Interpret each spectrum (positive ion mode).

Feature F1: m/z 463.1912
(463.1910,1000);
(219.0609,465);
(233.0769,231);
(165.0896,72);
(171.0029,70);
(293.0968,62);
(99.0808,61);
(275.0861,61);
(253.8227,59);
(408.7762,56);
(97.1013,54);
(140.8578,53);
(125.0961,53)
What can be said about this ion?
Low-mass fragments fit 125.0961 C8H13O+, 99.0808 C6H11O+, 97.1013 C7H13+. No formula scored well. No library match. Observed at 4.4 min.

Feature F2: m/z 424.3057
(126.0549,1000) C6H8NO2+;
(424.3070,776) precursor;
(95.0853,75) C7H11+;
(81.0698,75) C6H9+;
(231.8836,62);
(366.6938,60);
(377.3010,59);
(109.1010,55) C8H13+;
(67.0543,55) C5H7+;
(105.0473,45);
(92.0402,44)
Identity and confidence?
Likely formula C24H41NO5 ([M+H]+, ion C24H42NO5+). (p = 0.79). Observed at 5.9 min.

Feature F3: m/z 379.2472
(209.1171,1000) C12H17O3+ (C10H18O2 lost);
(379.2490,772) precursor;
(127.1120,279) C8H15O+;
(105.0699,259) C8H9+;
(119.0854,240) C9H11+;
(282.1032,210);
(68.0962,202);
(106.0346,182);
(58.0325,178)
Which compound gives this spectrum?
Ion formula probably C22H35O5+. (p = 0.76). Observed at 4.6 min.

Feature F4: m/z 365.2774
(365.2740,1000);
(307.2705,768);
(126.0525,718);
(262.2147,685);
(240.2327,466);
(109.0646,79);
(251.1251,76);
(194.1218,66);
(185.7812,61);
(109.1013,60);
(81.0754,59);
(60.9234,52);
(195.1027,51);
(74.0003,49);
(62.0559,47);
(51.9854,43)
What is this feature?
Low-mass fragments fit 109.1013 C8H13+, 109.0646 C7H9O+. No formula scored well. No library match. Observed at 4.9 min.

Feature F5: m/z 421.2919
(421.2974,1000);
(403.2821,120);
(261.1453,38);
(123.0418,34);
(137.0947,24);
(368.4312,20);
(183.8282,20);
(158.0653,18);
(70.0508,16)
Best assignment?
Losses from the precursor: H2O to 403.2821. Formula candidates: C23H42NaO5+ (51% of fragment height). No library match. Observed at 4.7 min.

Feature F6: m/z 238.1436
(178.1227,1000) C11H16NO+ (C2H4O2 lost);
(238.1436,594) precursor;
(109.0647,109) C7H9O+ (C6H11NO2 lost);
(137.0959,55) C9H13O+ (C4H7NO2 lost);
(179.1259,54);
(119.0856,34);
(107.0857,33);
(95.0852,32);
(164.0908,31);
(208.9848,29);
(84.9604,27);
(55.0546,27);
(54.0714,23)
Identity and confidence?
Likely formula C13H19NO3 ([M+H]+, ion C13H20NO3+). (p = 0.76). Observed at 4.7 min.

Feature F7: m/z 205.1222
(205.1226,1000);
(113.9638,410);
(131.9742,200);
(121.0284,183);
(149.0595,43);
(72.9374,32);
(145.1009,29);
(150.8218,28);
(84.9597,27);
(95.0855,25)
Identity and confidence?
Reads as inorganic or metal-containing ion. (p = 0.80). Observed at 5.0 min.

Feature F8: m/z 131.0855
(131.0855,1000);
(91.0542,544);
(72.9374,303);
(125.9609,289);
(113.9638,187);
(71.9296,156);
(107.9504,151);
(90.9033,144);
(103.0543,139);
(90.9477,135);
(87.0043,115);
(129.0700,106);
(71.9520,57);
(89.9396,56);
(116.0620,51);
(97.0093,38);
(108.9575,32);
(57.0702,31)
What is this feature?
Ion formula probably C10H11+. Observed at 4.7 min.

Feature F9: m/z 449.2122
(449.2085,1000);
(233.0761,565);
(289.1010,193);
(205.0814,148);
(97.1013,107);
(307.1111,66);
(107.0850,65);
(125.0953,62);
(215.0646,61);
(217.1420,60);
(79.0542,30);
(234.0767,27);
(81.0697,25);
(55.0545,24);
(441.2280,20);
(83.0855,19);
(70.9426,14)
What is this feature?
Low-mass fragments fit 107.0850 C8H11+, 97.1013 C7H13+, 79.0542 C6H7+. No formula scored well. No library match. Observed at 4.4 min.

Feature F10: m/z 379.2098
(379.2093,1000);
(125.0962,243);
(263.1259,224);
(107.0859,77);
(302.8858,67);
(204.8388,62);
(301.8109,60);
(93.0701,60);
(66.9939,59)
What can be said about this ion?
Low-mass fragments fit 125.0962 C8H13O+, 107.0859 C8H11+, 93.0701 C7H9+. No formula scored well. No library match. Observed at 4.0 min.

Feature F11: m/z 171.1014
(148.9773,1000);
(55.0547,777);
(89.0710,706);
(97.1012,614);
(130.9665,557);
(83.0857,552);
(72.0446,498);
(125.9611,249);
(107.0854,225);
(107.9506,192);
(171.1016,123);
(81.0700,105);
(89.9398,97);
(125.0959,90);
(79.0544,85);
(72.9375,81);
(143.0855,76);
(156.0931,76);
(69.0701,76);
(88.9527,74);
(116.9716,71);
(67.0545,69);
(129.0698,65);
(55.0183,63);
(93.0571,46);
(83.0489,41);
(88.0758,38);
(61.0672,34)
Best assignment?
The ion is C9H15O3+. This ion alone may not settle the call. Observed at 5.1 min.

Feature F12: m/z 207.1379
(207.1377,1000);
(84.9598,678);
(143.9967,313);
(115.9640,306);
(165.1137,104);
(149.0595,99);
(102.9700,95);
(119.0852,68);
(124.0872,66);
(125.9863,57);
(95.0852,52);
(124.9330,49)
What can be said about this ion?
The ion is C13H19O2+. A better scan would help confirm this. Some main peaks are unassigned, so the spectrum may be mixed. Observed at 6.1 min.

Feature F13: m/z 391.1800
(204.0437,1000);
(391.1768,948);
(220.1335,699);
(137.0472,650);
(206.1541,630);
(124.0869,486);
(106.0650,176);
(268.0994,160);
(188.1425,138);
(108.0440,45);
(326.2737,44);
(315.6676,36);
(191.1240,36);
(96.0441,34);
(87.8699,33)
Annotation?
Low-mass fragments fit 124.0869 C6H10N3+, 106.0650 C7H8N+. Formula candidates: C19H27N4O3S+ (82% of fragment height). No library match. Observed at 5.2 min.

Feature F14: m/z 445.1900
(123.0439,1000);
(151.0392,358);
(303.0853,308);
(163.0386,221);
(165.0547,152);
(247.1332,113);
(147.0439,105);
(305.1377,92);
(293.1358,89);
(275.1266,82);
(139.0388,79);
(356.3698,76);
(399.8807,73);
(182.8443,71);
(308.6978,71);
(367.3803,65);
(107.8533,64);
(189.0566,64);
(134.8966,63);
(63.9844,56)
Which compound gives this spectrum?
Low-mass fragments fit 139.0388 C7H7O3+, 123.0439 C7H7O2+. No formula scored well. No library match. Observed at 4.5 min.

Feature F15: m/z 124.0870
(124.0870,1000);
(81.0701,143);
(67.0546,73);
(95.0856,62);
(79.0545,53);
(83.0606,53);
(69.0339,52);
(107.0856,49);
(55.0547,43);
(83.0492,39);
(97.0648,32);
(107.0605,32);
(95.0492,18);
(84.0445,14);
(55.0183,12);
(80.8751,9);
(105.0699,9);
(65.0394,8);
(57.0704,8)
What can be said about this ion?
The ion is C6H10N3+. Observed at 4.2 min.

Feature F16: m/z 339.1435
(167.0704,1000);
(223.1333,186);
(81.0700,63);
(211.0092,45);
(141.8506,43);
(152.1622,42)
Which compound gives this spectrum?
Formula candidates: C17H23O7+ (73% of fragment height). The first would be C17H22O7 as [M+H]+. Under C17H23O7+: fragments: 223.1333 C13H19O3+, 167.0704 C9H11O3+, 81.0700 C6H9+. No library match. Observed at 4.1 min.

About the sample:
Source: Homo sapiens
Mass spectrometer: Q Exactive
Treatment: sleep restriction/sleep loss
Extract: ethanol-water (9:1)
Method: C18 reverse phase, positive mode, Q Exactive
Material: stool
Time: visit 2
Project: ONR Primary - Stool
Accession: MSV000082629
